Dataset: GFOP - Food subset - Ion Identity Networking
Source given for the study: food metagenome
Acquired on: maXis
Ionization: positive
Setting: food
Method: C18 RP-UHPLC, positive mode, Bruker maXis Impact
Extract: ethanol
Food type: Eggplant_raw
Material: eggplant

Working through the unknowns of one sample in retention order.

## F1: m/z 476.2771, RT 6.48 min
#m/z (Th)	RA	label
81.0711	44	C6H9+
107.0859	46	C8H11+
121.1006	61	C9H13+
131.0874	35
135.1174	56	C10H15+
149.1346	55
173.0217	82
184.0717	115	C5H15NO4P+
304.2643	161	C20H34NO+
305.2698	33
317.2472	33
335.2579	1000	C21H35O3+
336.2609	267
337.2680	45
Assignment: Composition C23H43NO7P+; not identified further. Class: Glycerophospholipids. This scan alone may not settle the call. Confidence 0.94.

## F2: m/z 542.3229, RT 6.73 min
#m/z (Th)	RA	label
86.0969	68	C5H12N+
104.1075	106	C5H14NO+
146.9814	1000	C2H5NaO4P+
164.9921	54	C2H7NaO5P+
184.0727	54
212.0511	47
240.0982	128
337.2743	836
338.2772	218
359.2557	71
483.2487	802	C23H41NaO7P+ (C3H9N lost)
484.2517	189
539.3099	50
542.3210	307	C26H50NNaO7P+ precursor
Assignment: C26H50NNaO7P+; most likely C26H50NO7P as [M+Na]+. No structure assigned. Class: Glycerophospholipids. Confidence 0.99.

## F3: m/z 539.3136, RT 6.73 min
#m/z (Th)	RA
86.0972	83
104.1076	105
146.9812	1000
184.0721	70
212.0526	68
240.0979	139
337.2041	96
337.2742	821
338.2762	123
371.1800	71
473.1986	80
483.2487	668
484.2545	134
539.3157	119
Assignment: Losses from the precursor: C4H8 to 483.2487. Small ions: 104.1076 C5H14NO+, 86.0972 C5H12N+. No confident formula. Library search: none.

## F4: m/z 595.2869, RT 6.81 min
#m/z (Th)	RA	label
104.1073	206
176.9924	90
184.0715	57
203.0523	138
265.0088	183
283.0193	476
313.2735	479	C19H37O3+
415.2251	281	C19H37NaO6P+
416.2259	71
433.2337	166
434.2328	59
473.1956	90
483.2529	66
595.2863	1000	C25H49NaO12P+ precursor
Assignment: Likely the lipid LPI 16:0 (C25H49O12P, [M+Na]+). Confidence 0.80.

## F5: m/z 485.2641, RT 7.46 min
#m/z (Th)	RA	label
81.0701	53	C6H9+
95.0864	84	C7H11+
109.1008	57	C8H13+
123.1165	55	C9H15+
148.9971	1000	C2H7NaO4P+
167.0081	86
200.9838	65
218.9938	81
223.0326	66
337.2722	841
338.2761	163
341.3041	66	C21H41O3+
359.2517	60	C21H36NaO3+
485.2655	399	C23H43NaO7P+ precursor
Assignment: [M+Na]+ of C23H43O7P; a weak lead is CCCCCC=CCC=CCCCCCCCC(=O)OCC(O)COP(=O)(O)OCC or something close to it. Class: Glycerophospholipids. Confidence 0.52.
Chance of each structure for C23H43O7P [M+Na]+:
0.35 CCCCCC=CCC=CCCCCCCCC(=O)OCC(O)COP(=O)(O)OCC
0.07 CCCCCC=CCC=CCCCCCCCC(=O)OCC(O)COP(=O)(OC)OC (in silico)
0.58 something else

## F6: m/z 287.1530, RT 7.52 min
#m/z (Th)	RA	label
135.0439	88
143.0494	46
180.0800	1000	C13H10N+
181.0850	208
195.0918	39
201.0552	176
Assignment: Ion formula probably C20H19N2+. This scan alone may not settle the call. Confidence 0.70.

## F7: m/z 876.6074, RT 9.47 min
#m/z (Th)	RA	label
250.2538	88	C17H32N+
262.2534	1000	C18H32N+
263.2564	175
272.2579	86	C16H34NO2+
280.2632	121	C18H34NO+
504.4808	121	C33H62NO2+
516.4783	526	C34H62NO2+
517.4820	204
518.4932	115	C34H64NO2+
534.4894	437	C34H64NO3+
535.4930	177
696.5421	126	C40H74NO8+
858.5963	173	C46H84NO13+ (H2O lost)
859.6010	89
Assignment: A weak lead: Hex2Cer 34:2;O3, C46H85NO14, [M+H]+. Confidence 0.68.

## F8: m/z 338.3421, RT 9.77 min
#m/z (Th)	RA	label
83.0869	696	C6H11+
95.0861	707	C7H11+
97.1013	814	C7H13+
100.0767	566	C5H10NO+
107.0855	506	C8H11+
109.1019	412	C8H13+
111.0804	545	C7H11O+
114.0913	699	C6H12NO+
121.1012	674	C9H13+
125.0955	434	C8H13O+
135.1165	1000	C10H15+
139.1122	418	C9H15O+
149.1319	539	C11H17+
338.3410	827	C22H44NO+ precursor
Assignment: C22H44NO+; most likely C22H43NO as [M+H]+. No structure assigned. Class: Fatty Acyls. Confidence 0.96.

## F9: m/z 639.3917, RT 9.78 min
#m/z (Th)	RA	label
117.0287	14
145.0278	160	C9H5O2+
177.0545	1000	C10H9O3+
178.0580	102
247.0612	17
311.0945	13
Assignment: Ion formula probably C38H55O8+. Confidence 0.74.

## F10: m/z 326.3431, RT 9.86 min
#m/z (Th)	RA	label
83.0848	52	C6H11+
233.8976	77
238.8752	53
266.2814	59	C18H36N+ (C3H8O lost)
284.2936	1000	C18H38NO+ (C3H6 lost)
285.2968	163
324.3266	79
326.3408	107	C21H44NO+ precursor
Assignment: Ion formula probably C21H44NO+. Confidence 0.79.
Chance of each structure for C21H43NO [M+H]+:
0.08 N-propan-2-yloctadecanamide, CCCCCCCCCCCCCCCCCC(=O)NC(C)C
0.04 16-methyl-N-propan-2-ylheptadecanamide, CC(C)CCCCCCCCCCCCCCC(=O)NC(C)C
0.88 something else

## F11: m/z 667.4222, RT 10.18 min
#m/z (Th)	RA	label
117.0335	15
145.0280	161	C9H5O2+
146.0322	16
149.0591	18
177.0543	1000	C10H9O3+
178.0580	123
179.0595	11
247.0603	20
Assignment: Ion formula probably C40H59O8+. Confidence 0.73.

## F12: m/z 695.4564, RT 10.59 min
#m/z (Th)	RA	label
145.0290	148	C9H5O2+
146.0309	15
149.0600	27
177.0547	1000	C10H9O3+
178.0574	107
179.0596	11
190.9001	11
247.0613	24
311.0903	12
691.9747	32
692.4872	22
692.7922	23
Assignment: Ion formula probably C42H63O8+. Confidence 0.64.
Chance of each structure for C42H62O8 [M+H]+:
0.19 COc1cc(C=CC(=O)OCCCCCCCCCCCCCCCCCCCCCCOC(=O)C=Cc2ccc(O)c(OC)c2)ccc1O
0.05 CCCCCCCCCCCCCCCCCCCCCC(OC(=O)C=Cc1ccc(O)c(OC)c1)OC(=O)C=Cc1ccc(O)c(OC)c1
0.76 something else

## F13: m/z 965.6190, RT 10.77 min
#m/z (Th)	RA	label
261.2210	9	C18H29O+
335.2572	18	C21H35O3+
336.2618	20
341.3068	28	C21H41O3+
342.3077	14
602.5223	10
603.5248	6
620.5375	11
681.3480	35	C32H59O11P2+
682.3530	9
687.3919	10
688.4023	7
962.6653	5
965.6208	1000	C50H95O13P2+ precursor
Assignment: Ion formula probably C50H95O13P2+. This scan alone may not settle the call. Confidence 0.75.
Chance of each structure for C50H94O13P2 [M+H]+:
0.10 CCC=CCC=CCC=CCCCCCCCC(=O)OCC(COP(=O)(O)OCC(O)COP(=O)(O)O)OC(=O)CCCCCCCCCCCCCCCCCCCCCCCCC
0.05 CCCCCC=CCC=CCC=CCCCCC(=O)OCC(COP(=O)(O)OCC(O)COP(=O)(O)O)OC(=O)CCCCCCCCCCCCCCCCCCCCCCCCC
0.05 CCCCCC=CCC=CCC=CCCCCC(=O)OC(COC(=O)CCCCCCCCCCCCCCCCCCCCCCCCC)COP(=O)(O)OCC(O)COP(=O)(O)O
0.80 something else

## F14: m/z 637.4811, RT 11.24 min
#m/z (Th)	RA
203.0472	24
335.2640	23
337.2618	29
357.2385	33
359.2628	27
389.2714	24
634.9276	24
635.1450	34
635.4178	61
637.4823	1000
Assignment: Composition C39H66NaO5+; not identified further. This ion alone may not settle the call.

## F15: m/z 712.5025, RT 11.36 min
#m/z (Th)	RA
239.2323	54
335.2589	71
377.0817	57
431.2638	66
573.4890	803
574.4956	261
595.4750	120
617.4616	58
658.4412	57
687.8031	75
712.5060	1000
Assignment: Ranked ion formulas (unconfirmed): C39H70NO10+ 0.11. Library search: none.

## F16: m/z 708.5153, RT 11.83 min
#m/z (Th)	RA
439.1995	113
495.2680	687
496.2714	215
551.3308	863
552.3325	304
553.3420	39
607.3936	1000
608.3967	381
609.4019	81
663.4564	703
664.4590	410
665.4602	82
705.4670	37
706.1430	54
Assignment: Losses from the precursor: C2H7N to 663.4564. Ranked ion formulas (unconfirmed): C37H75NO9P+ 0.31. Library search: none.

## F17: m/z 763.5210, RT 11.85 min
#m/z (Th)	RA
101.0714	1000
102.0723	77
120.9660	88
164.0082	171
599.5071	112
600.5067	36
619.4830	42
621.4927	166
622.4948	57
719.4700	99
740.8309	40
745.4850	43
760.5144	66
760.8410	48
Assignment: Ion formula probably C42H77NaO8P+. This ion alone may not settle the call.

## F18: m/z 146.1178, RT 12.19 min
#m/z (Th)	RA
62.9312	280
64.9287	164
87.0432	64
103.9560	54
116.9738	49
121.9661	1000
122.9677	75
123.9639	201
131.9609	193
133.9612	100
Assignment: Composition C7H16NO2+; not identified further. Much of the strong signal is not assigned to this ion.

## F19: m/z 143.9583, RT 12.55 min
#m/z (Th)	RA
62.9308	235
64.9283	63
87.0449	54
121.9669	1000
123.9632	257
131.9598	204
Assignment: Likely inorganic or metal-containing ion. Confidence 0.80.
